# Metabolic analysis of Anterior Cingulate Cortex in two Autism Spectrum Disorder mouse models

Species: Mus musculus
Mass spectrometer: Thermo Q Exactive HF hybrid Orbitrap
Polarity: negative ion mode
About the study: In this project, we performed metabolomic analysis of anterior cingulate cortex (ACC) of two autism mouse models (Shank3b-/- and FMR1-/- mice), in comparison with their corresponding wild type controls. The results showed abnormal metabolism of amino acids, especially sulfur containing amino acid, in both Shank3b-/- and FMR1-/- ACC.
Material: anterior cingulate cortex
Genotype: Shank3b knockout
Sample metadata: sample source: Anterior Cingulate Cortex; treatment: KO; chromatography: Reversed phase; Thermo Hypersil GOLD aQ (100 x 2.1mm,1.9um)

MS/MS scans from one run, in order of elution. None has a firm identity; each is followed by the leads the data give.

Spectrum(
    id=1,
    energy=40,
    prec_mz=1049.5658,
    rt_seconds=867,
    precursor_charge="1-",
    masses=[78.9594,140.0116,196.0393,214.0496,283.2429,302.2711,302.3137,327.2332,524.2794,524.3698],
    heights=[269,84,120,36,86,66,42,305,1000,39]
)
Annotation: Tentative composition C54H87N2O14P2-. Much of the strong signal is not assigned to this ion.

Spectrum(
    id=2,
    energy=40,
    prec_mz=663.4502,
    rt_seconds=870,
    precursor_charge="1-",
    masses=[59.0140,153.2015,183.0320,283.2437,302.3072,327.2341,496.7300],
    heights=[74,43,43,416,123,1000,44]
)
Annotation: Tentative formulas, best first: C39H59N4O5- (86% of fragment height).

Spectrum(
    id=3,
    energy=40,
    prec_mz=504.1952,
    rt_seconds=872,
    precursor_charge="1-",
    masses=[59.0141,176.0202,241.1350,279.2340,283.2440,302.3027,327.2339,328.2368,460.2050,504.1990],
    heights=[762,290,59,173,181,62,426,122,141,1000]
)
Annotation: Neutral losses: CO2 to 460.2050.

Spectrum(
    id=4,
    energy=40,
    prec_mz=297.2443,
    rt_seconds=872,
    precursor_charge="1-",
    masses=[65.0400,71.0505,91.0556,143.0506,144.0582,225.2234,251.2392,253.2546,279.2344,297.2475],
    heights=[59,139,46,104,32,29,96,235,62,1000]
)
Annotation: Neutral losses: H2O to 279.2344, CO2 to 253.2546, CH2O2 to 251.2392.

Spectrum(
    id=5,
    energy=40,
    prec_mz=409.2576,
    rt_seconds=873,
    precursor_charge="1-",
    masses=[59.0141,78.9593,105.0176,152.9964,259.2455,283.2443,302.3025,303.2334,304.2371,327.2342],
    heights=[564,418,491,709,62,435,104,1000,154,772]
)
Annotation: Tentative formulas, best first: C21H36F3O4- (60% of fragment height).

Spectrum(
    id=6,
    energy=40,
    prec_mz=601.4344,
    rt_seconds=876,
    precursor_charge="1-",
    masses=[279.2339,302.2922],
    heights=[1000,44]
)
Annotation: Tentative formulas, best first: C33H61O9- (64% of fragment height).

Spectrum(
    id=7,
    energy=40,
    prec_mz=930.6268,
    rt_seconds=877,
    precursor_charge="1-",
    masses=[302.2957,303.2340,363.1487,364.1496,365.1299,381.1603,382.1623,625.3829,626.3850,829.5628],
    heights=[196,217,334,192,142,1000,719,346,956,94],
    ann=["","C20H31O2-","C22H21NO4-•","","","C22H23NO5-•","C29H20N-","","C33H57NO8P-",""]
)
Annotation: Likely formula C52H88NO8P ([M+HCOO]-, ion C53H89NO10P-). Class: Glycerophospholipids. Confidence 0.83.

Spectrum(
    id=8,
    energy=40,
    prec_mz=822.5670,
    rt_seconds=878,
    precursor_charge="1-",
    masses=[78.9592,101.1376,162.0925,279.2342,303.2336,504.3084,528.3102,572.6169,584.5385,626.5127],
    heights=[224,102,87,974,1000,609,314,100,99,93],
    ann=["O3P-","","C10H12NO-","C18H31O2-","C20H31O2-","","C27H47NO7P-","C40H78N-","",""]
)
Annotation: Tentative composition C46H81NO9P-.

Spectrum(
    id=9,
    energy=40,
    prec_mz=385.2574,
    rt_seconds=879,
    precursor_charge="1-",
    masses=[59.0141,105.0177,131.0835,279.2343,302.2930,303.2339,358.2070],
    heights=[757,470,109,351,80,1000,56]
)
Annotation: No confident match or formula.

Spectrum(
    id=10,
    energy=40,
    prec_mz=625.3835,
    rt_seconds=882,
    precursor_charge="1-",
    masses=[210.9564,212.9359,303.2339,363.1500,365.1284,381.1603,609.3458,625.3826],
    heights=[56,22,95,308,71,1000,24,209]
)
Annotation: Tentative formulas, best first: C31H61O8S2- (78% of fragment height). If right, neutral C31H62O8S2, [M-H]-. If C31H61O8S2-: fragment formulas: 381.1603 C16H29O8S-, 365.1284 C15H25O8S-, 363.1500 C16H27O7S-, 303.2339 C20H31O2-, 210.9564 C4H3O8S-.

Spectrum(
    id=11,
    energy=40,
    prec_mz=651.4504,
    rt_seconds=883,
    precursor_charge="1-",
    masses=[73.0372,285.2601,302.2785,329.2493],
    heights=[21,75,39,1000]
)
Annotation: Tentative formulas, best first: C37H63O9- (81% of fragment height). If right, neutral C37H64O9, [M-H]-. If C37H63O9-: main product ions: 329.2493 C22H33O2-, 285.2601 C21H33-.

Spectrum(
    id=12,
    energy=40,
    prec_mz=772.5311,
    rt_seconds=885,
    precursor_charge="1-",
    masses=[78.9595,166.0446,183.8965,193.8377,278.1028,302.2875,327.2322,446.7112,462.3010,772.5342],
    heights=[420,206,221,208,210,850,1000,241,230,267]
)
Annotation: Likely formula C45H76NO7P ([M-H]-, ion C45H75NO7P-).

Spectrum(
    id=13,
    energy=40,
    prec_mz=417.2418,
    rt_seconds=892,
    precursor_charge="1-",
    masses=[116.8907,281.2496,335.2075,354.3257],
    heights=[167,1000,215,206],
    ann=["","C18H33O2-","",""]
)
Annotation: Tentative composition C21H38O6P-. This scan alone may not settle the call. Confidence 0.69.
Structure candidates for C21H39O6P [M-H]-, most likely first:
  CPA(18:1(9Z)/0:0), CCCCCCCCC=CCCCCCCCC(=O)OCC1COP(=O)(O)O1, p=13%
  none of these, p=87%

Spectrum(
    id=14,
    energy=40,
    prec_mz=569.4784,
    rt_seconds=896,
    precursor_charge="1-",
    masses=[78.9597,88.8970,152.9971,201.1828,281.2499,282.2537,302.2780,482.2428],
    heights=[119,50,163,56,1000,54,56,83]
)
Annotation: Tentative formulas, best first: C34H65O6- (34% of fragment height).

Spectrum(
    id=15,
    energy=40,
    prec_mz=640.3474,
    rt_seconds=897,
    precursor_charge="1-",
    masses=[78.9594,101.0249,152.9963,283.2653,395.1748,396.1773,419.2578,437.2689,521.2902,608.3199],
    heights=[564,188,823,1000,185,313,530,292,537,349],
    ann=["O3P-","C4H5O3-","C3H6O5P-","C18H35O2-","","","C21H40O6P-","C21H42O7P-","C25H46O9P-",""]
)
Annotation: Tentative composition C29H55NO12P-. Confidence 0.57.

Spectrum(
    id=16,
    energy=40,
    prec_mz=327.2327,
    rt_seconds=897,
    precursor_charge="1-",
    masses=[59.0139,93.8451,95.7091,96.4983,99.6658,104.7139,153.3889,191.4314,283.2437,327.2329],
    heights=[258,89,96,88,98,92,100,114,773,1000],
    ann=["C2H3O2-","","","","","","","","C21H31- (loss of CO2)","C22H31O2- precursor"]
)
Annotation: Ion formula C22H31O2-; adduct and structure open. Confidence 0.99.

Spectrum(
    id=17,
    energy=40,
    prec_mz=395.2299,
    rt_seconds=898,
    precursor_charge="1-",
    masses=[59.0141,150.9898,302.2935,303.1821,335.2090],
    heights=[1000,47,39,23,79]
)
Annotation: Tentative formulas, best first: C18H35O9- (78% of fragment height). If C18H35O9-: main product ions: 335.2090 C16H31O7-, 150.9898 C3H3O7-, 59.0141 C2H3O2-.

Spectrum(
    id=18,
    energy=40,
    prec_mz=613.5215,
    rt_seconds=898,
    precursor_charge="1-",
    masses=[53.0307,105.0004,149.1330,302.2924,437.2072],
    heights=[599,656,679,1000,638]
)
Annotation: Tentative composition C40H69O4-. Much of the strong signal is not assigned to this ion.

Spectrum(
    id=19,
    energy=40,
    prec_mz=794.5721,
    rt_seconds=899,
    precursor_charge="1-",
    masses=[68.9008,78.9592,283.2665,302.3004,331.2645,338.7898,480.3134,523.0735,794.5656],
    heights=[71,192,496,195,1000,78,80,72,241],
    ann=["","O3P-","","","C22H35O2-","","","","C45H81NO8P- precursor"]
)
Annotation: A weak lead: PE 40:4, C45H82NO8P, [M-H]-. Confidence 0.51.

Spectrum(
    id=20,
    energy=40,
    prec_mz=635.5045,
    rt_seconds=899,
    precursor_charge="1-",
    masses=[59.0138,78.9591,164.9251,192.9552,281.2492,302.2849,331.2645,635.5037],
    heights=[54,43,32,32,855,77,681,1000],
    ann=["C2H3O2-","","","","C18H33O2-","","C22H35O2-","C40H68NaO4- precursor"]
)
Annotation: Tentative composition C40H68NaO4-. This ion alone may not settle the call. Confidence 0.74.

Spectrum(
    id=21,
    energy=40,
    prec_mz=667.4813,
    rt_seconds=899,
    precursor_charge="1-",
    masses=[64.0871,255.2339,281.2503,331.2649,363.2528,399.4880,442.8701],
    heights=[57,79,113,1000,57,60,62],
    ann=["","C16H31O2-","C18H33O2-","C22H35O2-","","",""]
)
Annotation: Tentative composition C38H67O9-. This scan alone may not settle the call. Confidence 0.69.

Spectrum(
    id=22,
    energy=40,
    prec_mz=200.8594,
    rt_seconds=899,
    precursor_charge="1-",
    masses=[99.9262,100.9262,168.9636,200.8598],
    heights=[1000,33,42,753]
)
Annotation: Likely inorganic or metal-containing ion. Confidence 0.80.

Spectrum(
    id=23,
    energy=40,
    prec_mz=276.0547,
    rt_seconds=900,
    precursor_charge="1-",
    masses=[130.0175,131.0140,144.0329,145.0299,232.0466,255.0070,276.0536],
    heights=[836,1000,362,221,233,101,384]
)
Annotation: Tentative formulas, best first: C13H11ClN3O2- (79% of fragment height).

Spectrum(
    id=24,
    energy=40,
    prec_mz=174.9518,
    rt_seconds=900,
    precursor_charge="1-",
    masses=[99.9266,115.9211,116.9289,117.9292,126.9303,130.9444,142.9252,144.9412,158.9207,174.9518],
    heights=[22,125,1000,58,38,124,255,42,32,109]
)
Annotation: Likely inorganic or metal-containing ion. Confidence 0.80.

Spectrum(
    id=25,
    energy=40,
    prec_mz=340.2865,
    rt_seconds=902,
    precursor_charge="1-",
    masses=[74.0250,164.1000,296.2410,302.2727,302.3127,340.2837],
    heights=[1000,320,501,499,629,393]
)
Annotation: [M-H]- of C20H39NO3; a weak lead is N-octadecanoyl-glycine, CCCCCCCCCCCCCCCCCC(=O)NCC(=O)O or something close to it.

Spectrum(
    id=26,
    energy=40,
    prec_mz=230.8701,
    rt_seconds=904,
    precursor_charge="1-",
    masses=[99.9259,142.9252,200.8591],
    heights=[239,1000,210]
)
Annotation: Likely inorganic or metal-containing ion. Confidence 0.80. The spectrum may be mixed.

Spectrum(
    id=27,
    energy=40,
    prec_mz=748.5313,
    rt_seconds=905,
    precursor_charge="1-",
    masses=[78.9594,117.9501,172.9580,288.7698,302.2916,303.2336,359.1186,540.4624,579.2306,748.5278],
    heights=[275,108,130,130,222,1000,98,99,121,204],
    ann=["O3P-","","","","","C20H31O2-","","","","C43H75NO7P- precursor"]
)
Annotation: Likely formula C43H76NO7P ([M-H]-, ion C43H75NO7P-). Confidence 0.76.

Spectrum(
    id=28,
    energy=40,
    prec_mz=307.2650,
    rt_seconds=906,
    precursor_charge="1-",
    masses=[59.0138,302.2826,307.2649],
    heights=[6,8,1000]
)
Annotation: Tentative composition C20H35O2-. This ion alone may not settle the call.

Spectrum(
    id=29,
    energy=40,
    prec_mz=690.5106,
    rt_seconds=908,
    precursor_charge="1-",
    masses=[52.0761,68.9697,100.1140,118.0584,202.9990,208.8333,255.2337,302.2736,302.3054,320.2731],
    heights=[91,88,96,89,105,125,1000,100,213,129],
    ann=["","","C6H14N-","","","","C16H31O2-","","",""]
)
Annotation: A weak lead: PE 32:0, C37H74NO8P, [M-H]-. Confidence 0.56.

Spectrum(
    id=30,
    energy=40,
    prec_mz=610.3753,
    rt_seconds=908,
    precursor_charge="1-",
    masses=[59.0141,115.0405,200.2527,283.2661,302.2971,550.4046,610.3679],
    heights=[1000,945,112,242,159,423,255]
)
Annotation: Unknown.

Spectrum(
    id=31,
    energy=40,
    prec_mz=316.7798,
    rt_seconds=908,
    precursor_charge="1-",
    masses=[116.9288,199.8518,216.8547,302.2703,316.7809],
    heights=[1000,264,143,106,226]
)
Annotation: Likely inorganic or metal-containing ion. Confidence 0.80.

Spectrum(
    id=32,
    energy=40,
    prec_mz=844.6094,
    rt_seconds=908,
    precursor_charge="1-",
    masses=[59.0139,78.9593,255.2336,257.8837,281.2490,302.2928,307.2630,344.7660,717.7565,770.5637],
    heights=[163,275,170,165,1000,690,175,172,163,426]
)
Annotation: Lipid PS 40:1 (C46H88NO10P, [M-H]-); chains and positions are not fixed.

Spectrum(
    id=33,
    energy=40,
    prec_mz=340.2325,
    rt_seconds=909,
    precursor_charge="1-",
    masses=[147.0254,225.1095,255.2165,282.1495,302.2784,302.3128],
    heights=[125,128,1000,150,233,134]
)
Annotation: Tentative formulas, best first: C19H34NO2S- (34% of fragment height). If right, neutral C19H35NO2S, [M-H]-.

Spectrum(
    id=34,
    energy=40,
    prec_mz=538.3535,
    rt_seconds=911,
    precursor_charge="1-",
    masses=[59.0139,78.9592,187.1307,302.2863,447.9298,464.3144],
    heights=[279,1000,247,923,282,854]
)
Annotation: Tentative composition C26H53NO8P-.
